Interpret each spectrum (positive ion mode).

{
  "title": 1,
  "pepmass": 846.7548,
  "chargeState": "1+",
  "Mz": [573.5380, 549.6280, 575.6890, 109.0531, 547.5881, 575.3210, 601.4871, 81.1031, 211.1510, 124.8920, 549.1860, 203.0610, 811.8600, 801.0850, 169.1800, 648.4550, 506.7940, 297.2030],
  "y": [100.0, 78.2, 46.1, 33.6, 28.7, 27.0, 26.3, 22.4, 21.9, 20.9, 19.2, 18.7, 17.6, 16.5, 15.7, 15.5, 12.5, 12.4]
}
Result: Tentative composition C53H100NO6+. Retention 50.0 min.

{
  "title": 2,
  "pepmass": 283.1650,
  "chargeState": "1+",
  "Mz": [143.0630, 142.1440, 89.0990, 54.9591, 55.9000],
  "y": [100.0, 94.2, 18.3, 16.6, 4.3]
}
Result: Tentative composition C14H23N2O4+. This scan alone may not settle the call. Much of the strong signal is not assigned to this ion. Retention 50.0 min.

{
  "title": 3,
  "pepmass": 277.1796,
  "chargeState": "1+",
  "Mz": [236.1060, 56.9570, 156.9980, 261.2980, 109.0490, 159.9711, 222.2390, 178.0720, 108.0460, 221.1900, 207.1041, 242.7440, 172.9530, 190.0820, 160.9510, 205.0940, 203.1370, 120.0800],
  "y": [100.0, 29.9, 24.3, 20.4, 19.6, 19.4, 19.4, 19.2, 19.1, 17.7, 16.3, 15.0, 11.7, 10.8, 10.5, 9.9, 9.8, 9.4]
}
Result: No confident match or formula. Retention 50.0 min.

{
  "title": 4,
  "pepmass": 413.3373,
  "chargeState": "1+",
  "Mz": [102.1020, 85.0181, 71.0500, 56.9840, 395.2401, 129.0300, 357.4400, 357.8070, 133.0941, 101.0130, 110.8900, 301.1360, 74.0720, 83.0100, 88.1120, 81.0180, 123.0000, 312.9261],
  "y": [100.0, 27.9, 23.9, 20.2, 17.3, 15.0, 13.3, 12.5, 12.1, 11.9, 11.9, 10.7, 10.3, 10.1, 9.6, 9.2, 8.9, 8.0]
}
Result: Unassigned. Retention 50.0 min.

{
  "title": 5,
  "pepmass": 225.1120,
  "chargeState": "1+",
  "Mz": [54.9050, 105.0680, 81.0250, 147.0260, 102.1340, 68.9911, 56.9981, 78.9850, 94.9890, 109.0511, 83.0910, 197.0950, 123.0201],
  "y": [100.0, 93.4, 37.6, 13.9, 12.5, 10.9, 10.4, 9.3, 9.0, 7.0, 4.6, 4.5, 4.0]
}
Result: Composition C12H17O4+; not identified further. This scan alone may not settle the call. Much of the strong signal is not assigned to this ion. Retention 50.0 min.

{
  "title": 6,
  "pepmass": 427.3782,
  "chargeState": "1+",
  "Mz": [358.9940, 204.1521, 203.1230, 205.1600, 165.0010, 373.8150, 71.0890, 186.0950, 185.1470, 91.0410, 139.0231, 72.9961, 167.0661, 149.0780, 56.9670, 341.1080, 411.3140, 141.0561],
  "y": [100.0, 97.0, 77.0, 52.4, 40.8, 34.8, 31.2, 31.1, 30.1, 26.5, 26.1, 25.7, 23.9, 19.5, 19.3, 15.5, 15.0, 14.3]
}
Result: Composition C26H51O4+; not identified further. This scan alone may not settle the call. Much of the strong signal is not assigned to this ion. Retention 50.0 min.

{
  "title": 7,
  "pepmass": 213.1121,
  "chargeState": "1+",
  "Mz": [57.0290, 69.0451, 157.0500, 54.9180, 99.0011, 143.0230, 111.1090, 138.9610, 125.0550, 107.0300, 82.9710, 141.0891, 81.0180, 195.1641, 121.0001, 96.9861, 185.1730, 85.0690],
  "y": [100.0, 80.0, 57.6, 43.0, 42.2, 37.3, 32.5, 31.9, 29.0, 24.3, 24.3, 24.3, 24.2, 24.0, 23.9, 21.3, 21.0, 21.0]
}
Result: Tentative composition C11H17O4+. This scan alone may not settle the call. Much of the strong signal is not assigned to this ion. Retention 50.0 min.

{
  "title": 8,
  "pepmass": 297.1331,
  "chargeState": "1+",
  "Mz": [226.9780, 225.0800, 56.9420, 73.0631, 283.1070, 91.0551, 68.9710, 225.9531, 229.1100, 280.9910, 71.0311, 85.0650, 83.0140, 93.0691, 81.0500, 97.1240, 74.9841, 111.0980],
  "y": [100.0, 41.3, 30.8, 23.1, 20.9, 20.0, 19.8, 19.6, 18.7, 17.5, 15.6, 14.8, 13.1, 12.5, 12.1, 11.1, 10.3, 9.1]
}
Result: Not annotated. Retention 50.0 min.

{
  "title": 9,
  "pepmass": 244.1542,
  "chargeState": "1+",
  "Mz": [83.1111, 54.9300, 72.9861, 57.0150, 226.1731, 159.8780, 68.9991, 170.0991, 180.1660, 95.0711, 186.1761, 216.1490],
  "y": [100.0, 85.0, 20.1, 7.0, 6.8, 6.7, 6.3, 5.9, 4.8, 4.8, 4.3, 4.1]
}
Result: Tentative composition C12H22NO4+. Much of the strong signal is not assigned to this ion. Retention 50.0 min.

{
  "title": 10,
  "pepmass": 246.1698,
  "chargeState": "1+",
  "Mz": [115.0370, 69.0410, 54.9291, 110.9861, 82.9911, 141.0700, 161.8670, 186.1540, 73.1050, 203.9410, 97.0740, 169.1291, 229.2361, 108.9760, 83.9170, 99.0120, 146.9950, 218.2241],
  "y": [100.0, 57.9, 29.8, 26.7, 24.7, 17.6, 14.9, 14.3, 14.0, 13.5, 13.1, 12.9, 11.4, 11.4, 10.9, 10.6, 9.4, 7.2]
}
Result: Tentative composition C12H24NO4+. Much of the strong signal is not assigned to this ion. Retention 50.0 min.

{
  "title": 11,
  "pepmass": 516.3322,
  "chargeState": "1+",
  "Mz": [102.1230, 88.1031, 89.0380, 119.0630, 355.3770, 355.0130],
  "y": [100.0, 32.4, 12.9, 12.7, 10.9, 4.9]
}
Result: Tentative composition C30H46NO6+. This scan alone may not settle the call. Much of the strong signal is not assigned to this ion. Retention 50.0 min.

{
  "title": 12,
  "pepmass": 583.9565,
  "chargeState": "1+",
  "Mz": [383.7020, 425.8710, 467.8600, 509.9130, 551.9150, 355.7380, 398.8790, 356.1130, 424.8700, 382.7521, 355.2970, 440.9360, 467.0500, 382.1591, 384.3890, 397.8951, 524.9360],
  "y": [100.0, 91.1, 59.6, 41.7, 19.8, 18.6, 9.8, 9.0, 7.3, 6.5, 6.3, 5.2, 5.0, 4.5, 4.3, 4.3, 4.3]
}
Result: Reads as inorganic or metal-containing ion. (p = 0.65). Retention 50.0 min.

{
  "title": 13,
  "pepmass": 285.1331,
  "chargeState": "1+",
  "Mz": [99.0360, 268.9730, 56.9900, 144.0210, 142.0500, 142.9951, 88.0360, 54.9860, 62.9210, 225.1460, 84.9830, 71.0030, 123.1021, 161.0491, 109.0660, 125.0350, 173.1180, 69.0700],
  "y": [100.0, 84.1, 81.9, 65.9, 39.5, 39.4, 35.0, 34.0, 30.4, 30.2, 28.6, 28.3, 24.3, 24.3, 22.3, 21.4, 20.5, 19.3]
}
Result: No annotation. Retention 50.0 min.

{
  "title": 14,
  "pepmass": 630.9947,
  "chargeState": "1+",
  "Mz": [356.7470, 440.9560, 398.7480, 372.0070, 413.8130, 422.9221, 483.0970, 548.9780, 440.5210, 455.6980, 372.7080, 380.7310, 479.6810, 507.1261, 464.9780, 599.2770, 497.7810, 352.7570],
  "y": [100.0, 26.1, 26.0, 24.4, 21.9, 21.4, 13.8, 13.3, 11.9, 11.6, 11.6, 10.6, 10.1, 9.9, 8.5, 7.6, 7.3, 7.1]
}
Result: Reads as inorganic or metal-containing ion. (p = 0.65). Retention 50.0 min.

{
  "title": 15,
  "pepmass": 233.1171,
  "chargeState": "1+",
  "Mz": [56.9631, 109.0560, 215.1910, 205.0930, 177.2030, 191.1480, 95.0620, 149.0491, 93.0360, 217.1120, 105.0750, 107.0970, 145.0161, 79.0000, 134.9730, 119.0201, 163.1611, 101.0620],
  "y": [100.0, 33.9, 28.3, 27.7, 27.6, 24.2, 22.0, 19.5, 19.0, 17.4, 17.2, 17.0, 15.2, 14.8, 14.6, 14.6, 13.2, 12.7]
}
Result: No annotation. Retention 50.0 min.

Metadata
Sample origin: Homo sapiens
Instrument: Orbitrap Eclipse
Preparation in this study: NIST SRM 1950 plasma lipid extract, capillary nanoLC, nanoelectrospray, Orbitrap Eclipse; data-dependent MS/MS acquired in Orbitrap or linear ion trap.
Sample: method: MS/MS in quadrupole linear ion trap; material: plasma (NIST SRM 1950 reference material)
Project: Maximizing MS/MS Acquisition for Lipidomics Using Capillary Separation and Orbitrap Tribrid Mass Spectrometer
Tags: lipidomics, nanoLC, tribrid instrument
Accession: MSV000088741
